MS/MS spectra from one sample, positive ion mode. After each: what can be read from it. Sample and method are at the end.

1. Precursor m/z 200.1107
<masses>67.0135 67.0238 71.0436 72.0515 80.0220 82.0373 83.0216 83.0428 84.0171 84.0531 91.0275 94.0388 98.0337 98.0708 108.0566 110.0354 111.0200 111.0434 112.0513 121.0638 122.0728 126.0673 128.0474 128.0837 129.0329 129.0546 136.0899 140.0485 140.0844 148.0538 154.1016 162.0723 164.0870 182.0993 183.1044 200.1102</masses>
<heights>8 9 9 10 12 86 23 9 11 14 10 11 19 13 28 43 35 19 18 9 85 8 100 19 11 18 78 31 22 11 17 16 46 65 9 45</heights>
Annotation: Precursor loses H2O to 182.0993. It comes off at 3.0 min.

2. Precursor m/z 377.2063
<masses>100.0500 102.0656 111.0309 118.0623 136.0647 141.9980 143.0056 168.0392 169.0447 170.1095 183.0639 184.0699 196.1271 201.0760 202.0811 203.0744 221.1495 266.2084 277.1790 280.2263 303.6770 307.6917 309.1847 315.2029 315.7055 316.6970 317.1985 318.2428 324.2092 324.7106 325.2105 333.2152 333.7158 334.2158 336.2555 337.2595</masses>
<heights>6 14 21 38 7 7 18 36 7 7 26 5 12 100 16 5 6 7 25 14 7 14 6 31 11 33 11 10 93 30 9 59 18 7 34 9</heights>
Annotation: Precursor loses CO2 to 333.2152. Small ions: 102.0656 C3H8N3O+, 100.0500 C3H6N3O+. It comes off at 3.2 min.

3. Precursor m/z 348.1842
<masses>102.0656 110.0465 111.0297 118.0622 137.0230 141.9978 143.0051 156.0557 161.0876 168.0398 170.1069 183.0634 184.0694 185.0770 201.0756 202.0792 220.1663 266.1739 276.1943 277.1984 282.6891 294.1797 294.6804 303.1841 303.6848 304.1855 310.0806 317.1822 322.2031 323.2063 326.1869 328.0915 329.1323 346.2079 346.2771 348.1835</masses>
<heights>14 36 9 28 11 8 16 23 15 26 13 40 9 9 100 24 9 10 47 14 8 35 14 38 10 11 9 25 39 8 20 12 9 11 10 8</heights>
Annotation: Small ions: 102.0656 C3H8N3O+. It comes off at 3.2 min.

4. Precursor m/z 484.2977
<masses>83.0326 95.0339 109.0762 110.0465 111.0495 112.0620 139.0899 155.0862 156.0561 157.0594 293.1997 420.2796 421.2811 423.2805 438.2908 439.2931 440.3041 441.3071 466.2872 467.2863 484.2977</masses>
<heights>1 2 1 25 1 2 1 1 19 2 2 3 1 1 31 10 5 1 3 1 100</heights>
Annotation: Precursor loses H2O to 466.2872, CH2O2 to 438.2908. It comes off at 3.2 min.

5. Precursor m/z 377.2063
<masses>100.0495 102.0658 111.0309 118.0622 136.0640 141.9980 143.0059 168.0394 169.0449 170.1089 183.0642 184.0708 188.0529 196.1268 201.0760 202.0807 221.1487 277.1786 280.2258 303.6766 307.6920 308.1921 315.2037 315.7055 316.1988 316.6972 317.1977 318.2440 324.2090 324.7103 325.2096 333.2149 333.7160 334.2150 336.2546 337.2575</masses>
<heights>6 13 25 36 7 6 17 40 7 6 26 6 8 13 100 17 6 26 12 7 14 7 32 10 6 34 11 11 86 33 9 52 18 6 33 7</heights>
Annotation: Precursor loses CO2 to 333.2149. Small ions: 168.0394 C6H6N3O3+, 102.0658 C3H8N3O+. It comes off at 3.2 min.

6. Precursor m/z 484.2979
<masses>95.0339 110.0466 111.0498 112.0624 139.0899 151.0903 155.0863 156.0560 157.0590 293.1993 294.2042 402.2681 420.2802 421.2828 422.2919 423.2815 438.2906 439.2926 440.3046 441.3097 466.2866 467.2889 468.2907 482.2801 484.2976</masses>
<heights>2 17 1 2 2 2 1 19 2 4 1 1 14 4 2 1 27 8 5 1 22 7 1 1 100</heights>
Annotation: Precursor loses H2O to 466.2866, CH2O2 to 438.2906, CH2O2 + H2O to 420.2802. Small ions: 155.0863 C12H11+. It comes off at 3.2 min.

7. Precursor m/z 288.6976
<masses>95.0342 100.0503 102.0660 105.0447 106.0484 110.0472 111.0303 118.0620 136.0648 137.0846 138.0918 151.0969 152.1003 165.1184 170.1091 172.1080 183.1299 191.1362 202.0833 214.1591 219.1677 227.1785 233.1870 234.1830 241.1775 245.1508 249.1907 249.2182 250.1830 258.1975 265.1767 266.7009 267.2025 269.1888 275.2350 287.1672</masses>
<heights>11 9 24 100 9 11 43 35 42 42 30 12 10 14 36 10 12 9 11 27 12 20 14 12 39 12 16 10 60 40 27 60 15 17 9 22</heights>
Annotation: No annotation. It comes off at 3.2 min.

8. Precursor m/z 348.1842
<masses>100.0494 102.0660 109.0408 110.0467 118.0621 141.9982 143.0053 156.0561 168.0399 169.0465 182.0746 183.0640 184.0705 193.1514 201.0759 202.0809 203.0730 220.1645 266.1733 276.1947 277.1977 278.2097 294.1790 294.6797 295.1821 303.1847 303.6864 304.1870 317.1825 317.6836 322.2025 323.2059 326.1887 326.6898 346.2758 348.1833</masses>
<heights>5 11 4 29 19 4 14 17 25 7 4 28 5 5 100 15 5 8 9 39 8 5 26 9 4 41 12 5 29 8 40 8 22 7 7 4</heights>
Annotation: Small ions: 102.0660 C3H8N3O+. It comes off at 3.2 min.

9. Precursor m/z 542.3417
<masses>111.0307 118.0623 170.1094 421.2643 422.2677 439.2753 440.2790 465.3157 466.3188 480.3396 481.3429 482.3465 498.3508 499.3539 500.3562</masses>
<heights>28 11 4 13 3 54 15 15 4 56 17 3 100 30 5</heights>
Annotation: Precursor loses CO2 to 498.3508. Candidate ion formulas, none certain: C31H48N3O3S+ 0.22. It comes off at 3.2 min.

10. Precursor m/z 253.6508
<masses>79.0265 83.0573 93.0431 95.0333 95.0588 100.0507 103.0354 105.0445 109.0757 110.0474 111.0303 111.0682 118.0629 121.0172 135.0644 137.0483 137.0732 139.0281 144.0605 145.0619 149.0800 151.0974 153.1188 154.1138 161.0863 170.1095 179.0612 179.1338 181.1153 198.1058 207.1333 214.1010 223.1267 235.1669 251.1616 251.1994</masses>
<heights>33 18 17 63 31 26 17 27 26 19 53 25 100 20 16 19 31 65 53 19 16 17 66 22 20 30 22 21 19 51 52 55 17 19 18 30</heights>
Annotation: Not annotated. It comes off at 3.2 min.

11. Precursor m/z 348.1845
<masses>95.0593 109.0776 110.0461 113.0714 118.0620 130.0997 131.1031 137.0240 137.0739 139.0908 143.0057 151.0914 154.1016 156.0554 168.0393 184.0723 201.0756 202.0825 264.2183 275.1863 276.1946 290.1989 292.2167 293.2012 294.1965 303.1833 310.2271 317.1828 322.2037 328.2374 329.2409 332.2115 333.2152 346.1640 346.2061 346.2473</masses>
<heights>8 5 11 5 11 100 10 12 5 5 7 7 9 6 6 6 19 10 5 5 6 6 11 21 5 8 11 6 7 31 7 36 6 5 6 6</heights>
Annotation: Small ions: 156.0554 C9H6N3+, 113.0714 C5H9N2O+. It comes off at 3.3 min.

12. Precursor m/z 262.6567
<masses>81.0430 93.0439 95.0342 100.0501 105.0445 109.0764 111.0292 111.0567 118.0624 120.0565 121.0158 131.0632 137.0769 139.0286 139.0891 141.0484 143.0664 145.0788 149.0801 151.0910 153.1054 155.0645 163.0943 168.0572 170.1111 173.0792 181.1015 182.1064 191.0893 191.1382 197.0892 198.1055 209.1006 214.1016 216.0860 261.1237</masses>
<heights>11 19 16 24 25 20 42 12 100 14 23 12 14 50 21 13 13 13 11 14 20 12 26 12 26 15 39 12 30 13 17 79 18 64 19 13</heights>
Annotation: No annotation. It comes off at 3.3 min.

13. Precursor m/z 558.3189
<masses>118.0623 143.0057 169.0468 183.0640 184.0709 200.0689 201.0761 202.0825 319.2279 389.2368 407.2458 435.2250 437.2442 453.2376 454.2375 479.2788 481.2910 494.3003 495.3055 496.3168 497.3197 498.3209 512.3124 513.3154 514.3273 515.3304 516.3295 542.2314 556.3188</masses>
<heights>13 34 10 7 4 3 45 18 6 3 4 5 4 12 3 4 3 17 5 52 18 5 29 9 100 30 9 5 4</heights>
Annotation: Precursor loses CO2 to 514.3273, CH2O2 to 512.3124, CH2O2 + H2O to 494.3003. It comes off at 3.3 min.

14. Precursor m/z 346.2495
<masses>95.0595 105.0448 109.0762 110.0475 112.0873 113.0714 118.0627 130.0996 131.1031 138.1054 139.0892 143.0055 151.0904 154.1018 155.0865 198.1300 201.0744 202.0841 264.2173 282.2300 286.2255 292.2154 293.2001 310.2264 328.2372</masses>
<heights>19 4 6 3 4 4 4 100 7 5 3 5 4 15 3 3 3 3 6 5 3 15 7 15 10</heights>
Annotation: Precursor loses 2 H2O to 310.2264. Candidate ion formulas, none certain: C20H32N3O2+ 0.84. The first would be C20H31N3O2 as [M+H]+. Under C20H32N3O2+: fragment formulas: 328.2372 C20H30N3O+, 310.2264 C20H28N3+, 293.2001 C20H25N2+, 112.0873 C5H10N3+, 109.0762 C6H9N2+, 95.0595 C5H7N2+. It comes off at 3.3 min.

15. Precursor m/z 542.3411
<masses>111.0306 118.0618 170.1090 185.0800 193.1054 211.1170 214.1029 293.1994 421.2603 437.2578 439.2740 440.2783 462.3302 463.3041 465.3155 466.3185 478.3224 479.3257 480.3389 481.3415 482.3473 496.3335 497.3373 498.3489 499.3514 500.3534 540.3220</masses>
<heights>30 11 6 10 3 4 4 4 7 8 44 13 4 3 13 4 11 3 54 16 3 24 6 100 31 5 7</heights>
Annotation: Precursor loses CO2 to 498.3489, CH2O2 to 496.3335, CH2O2 + H2O to 478.3224. It comes off at 3.4 min.

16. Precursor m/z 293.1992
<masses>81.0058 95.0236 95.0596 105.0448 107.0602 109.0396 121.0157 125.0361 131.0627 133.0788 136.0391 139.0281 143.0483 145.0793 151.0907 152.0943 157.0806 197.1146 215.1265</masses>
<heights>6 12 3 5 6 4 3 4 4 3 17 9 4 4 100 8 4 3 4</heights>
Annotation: Small ions: 107.0602 C6H7N2+, 105.0448 C6H5N2+. It comes off at 3.4 min.

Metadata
Organism listed for the study: Several mushrooms species
Mass spectrometer: impact HD
Setting: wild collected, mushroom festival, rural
Extract: methanol
Material: mushroom fruiting body tissue
Study: Mount Pisgah Mushrooms 2019 Samples
Tags: Mushrooms, Mount Pisgah
